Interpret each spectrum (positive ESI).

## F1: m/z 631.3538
87.043 222 C4H7O2+
89.059 661 C4H9O2+
99.044 390 C5H7O2+
111.044 291 C6H7O2+
123.042 158
133.085 999 C6H13O3+
155.068 466 C8H11O3+
173.081 198 C8H13O4+
177.110 432 C8H17O4+
287.147 156 C14H23O6+
Result: Ion C28H55O15+, likely [M+H]+ of C28H54O15; structure open. RT 3.9 min.
Structure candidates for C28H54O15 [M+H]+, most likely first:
OCCOCCOCCOCCOCCOCCOC1COC2C(OCCOCCOCCOCCOCCO)COC12 (in silico): 0.05
O=C(O)CCCCC(=O)OCCOCCOCCOCCOCCOCCOCCOCCOCCOCCOCCO: 0.04
O=C(CCCCC(=O)OCCOCCOCCOCCOCCOCCO)OCCOCCOCCOCCOCCO (in silico): 0.03
something else: 0.88

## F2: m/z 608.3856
89.059 485 C4H9O2+
90.064 147
133.085 999 C6H13O3+
177.113 306
209.078 139
339.142 122
341.159 130
351.136 114
591.362 362
608.394 189
Result: Ion formula C26H58NO14+; adduct and structure open. A better scan would help confirm this. RT 3.9 min.

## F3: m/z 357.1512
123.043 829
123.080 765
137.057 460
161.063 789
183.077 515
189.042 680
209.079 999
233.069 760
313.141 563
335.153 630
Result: No confident formula. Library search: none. RT 4.0 min.

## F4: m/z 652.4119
89.060 701 C4H9O2+
133.085 999 C6H13O3+
139.005 134
175.095 131 C8H15O4+
177.111 542 C8H17O4+
221.138 138 C10H21O5+
271.114 126 C13H19O6+
329.155 295 C16H25O7+
635.389 202
636.389 122
Result: Likely HO-PEG14-OH, OCCOCCOCCOCCOCCOCCOCCOCCOCCOCCOCCOCCOCCOCCO (C28H58O15, [M+NH4]+). RT 4.0 min.
Structure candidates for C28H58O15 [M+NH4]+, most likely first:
HO-PEG14-OH, OCCOCCOCCOCCOCCOCCOCCOCCOCCOCCOCCOCCOCCOCCO: 0.78
something else: 0.22

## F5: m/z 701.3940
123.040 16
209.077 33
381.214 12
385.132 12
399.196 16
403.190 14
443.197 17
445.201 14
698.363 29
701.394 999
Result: Ion formula probably C30H62NaO16+. Another ion of the same compound would help confirm this. RT 4.1 min.

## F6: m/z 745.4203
165.021 13
209.078 16
223.094 16
255.125 25
311.149 14 C16H23O6+
403.185 16
425.182 16
431.181 17
742.403 25
745.420 999 C32H66NaO17+ (precursor)
Result: Ion formula probably C32H66NaO17+. Another ion of the same compound would help confirm this. RT 4.1 min.

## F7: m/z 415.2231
89.058 884
99.043 999 C5H7O2+
133.085 504
183.061 366
209.079 614
255.117 369
347.168 679
349.180 624
391.192 696
393.211 737
Result: Ion formula probably C23H31N2O5+. Another ion of the same compound would help confirm this. RT 4.2 min.

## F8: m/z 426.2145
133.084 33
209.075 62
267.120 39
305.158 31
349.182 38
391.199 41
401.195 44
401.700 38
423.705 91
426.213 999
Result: No confident formula. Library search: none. RT 4.2 min.

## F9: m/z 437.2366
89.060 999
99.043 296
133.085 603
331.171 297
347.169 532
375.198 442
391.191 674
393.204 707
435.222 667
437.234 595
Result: Losses from the precursor: C2H6O to 391.191. By mass alone: 89.060 C4H9O2+. Possible markers: 89.060 (polyethylene glycol unit). No confident formula. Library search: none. RT 4.2 min.

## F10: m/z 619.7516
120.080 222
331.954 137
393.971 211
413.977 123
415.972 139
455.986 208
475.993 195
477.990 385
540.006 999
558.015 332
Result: Reads as inorganic or metal-containing ion. RT 4.3 min.

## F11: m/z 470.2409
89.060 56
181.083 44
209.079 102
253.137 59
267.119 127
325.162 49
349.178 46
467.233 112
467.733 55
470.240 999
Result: By mass alone: 89.060 C4H9O2+. Possible markers: 89.060 (polyethylene glycol unit). No confident formula. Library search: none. RT 4.3 min.

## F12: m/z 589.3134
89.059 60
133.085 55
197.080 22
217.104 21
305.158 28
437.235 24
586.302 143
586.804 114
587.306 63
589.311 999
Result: By mass alone: 89.059 C4H9O2+. Possible markers: 89.059 (polyethylene glycol unit). No confident formula. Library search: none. RT 4.3 min.

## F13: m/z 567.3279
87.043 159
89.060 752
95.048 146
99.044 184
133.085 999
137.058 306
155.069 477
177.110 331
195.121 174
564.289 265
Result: By mass alone: 89.060 C4H9O2+, 87.043 C4H7O2+. Possible markers: 89.060 (polyethylene glycol unit). No confident formula. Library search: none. RT 4.3 min.

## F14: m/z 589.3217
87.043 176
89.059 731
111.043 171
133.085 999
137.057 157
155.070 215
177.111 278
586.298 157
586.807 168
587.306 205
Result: By mass alone: 89.059 C4H9O2+, 87.043 C4H7O2+. Possible markers: 89.059 (polyethylene glycol unit). No confident formula. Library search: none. RT 4.3 min.

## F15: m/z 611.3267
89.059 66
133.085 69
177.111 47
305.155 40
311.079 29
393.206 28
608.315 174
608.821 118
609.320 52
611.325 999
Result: By mass alone: 89.059 C4H9O2+. Possible markers: 89.059 (polyethylene glycol unit). No confident formula. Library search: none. RT 4.4 min.

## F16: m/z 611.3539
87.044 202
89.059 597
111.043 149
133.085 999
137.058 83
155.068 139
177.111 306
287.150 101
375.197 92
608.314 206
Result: By mass alone: 89.059 C4H9O2+, 87.044 C4H7O2+. Possible markers: 89.059 (polyethylene glycol unit). No confident formula. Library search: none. RT 4.4 min.

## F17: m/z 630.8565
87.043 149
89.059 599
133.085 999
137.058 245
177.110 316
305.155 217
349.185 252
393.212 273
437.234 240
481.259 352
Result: By mass alone: 89.059 C4H9O2+, 87.043 C4H7O2+. Possible markers: 89.059 (polyethylene glycol unit). No confident formula. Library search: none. RT 4.4 min.

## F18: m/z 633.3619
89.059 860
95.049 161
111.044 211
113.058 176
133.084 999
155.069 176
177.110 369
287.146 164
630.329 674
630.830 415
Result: By mass alone: 89.059 C4H9O2+. Possible markers: 89.059 (polyethylene glycol unit). No confident formula. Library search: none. RT 4.4 min.

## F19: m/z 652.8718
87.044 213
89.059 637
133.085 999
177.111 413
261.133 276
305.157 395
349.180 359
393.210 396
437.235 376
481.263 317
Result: By mass alone: 89.059 C4H9O2+, 87.044 C4H7O2+. Possible markers: 89.059 (polyethylene glycol unit). No confident formula. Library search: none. RT 4.4 min.

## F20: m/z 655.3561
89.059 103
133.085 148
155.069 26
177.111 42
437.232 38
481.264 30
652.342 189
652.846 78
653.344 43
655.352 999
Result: By mass alone: 89.059 C4H9O2+. Possible markers: 89.059 (polyethylene glycol unit). No confident formula. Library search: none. RT 4.4 min.

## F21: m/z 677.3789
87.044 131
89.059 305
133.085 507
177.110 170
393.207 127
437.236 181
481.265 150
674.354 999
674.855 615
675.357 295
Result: By mass alone: 89.059 C4H9O2+, 87.044 C4H7O2+. Possible markers: 89.059 (polyethylene glycol unit). No confident formula. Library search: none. RT 4.4 min.

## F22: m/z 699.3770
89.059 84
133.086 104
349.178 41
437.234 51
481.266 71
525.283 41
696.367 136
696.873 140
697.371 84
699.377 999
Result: By mass alone: 89.059 C4H9O2+. Possible markers: 89.059 (polyethylene glycol unit). No confident formula. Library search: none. RT 4.4 min.

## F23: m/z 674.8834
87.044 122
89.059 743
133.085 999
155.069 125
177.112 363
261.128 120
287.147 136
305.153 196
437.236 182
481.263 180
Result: By mass alone: 89.059 C4H9O2+, 87.044 C4H7O2+. Possible markers: 89.059 (polyethylene glycol unit). No confident formula. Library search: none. RT 4.5 min.

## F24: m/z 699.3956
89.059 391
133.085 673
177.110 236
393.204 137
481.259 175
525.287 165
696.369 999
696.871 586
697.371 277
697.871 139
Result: By mass alone: 89.059 C4H9O2+. Possible markers: 89.059 (polyethylene glycol unit). No confident formula. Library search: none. RT 4.5 min.

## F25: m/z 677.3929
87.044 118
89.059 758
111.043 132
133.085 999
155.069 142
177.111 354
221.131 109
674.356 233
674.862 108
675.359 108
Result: By mass alone: 89.059 C4H9O2+, 87.044 C4H7O2+. Possible markers: 89.059 (polyethylene glycol unit). No confident formula. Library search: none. RT 4.5 min.

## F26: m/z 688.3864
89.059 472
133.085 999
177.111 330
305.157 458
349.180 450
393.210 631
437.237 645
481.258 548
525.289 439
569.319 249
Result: By mass alone: 89.059 C4H9O2+. Possible markers: 89.059 (polyethylene glycol unit). No confident formula. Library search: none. RT 4.5 min.

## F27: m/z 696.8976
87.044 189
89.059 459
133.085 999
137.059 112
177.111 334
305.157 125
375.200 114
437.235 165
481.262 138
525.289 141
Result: By mass alone: 89.059 C4H9O2+, 87.044 C4H7O2+. Possible markers: 89.059 (polyethylene glycol unit). No confident formula. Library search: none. RT 4.5 min.

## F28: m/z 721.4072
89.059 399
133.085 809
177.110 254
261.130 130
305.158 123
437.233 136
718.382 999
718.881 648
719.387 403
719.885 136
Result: By mass alone: 89.059 C4H9O2+. Possible markers: 89.059 (polyethylene glycol unit). No confident formula. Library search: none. RT 4.5 min.

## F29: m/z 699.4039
87.044 134 C4H7O2+
89.059 550
111.043 83 C6H7O2+
133.085 999
155.071 132
177.111 308
221.134 78
696.369 295
696.870 230
697.370 121
Result: Ion formula probably C40H59O10+. This spectrum alone may not be enough to confirm it. RT 4.5 min.

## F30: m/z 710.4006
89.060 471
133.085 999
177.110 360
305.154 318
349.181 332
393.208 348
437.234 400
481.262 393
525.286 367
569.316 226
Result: By mass alone: 89.060 C4H9O2+. Possible markers: 89.060 (polyethylene glycol unit). No confident formula. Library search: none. RT 4.5 min.

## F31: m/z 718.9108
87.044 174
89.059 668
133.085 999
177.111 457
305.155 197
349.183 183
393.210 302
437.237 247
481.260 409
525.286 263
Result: By mass alone: 89.059 C4H9O2+, 87.044 C4H7O2+. Possible markers: 89.059 (polyethylene glycol unit). No confident formula. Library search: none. RT 4.5 min.

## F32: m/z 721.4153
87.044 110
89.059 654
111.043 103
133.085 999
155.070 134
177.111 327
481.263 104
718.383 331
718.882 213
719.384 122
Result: By mass alone: 89.059 C4H9O2+, 87.044 C4H7O2+. Possible markers: 89.059 (polyethylene glycol unit). Ranked ion formulas (unconfirmed): C39H61O12+ 0.20; C32H66O15P+ 0.15. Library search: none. RT 4.5 min.

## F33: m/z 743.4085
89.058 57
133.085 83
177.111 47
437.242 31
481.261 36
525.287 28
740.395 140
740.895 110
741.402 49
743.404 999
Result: By mass alone: 89.058 C4H9O2+. Possible markers: 89.058 (polyethylene glycol unit). No confident formula. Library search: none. RT 4.5 min.

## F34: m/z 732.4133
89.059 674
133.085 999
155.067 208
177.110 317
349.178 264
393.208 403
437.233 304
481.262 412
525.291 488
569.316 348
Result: By mass alone: 89.059 C4H9O2+. Possible markers: 89.059 (polyethylene glycol unit). No confident formula. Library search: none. RT 4.6 min.

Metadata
Study organism: Homo sapiens
Instrument: maXis
Preparation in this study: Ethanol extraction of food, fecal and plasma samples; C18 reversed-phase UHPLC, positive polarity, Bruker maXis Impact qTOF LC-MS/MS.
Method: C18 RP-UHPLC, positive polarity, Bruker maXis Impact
Extract: ethanol
Dataset: CIAO C18-LC-MS/MS Positive Polarity
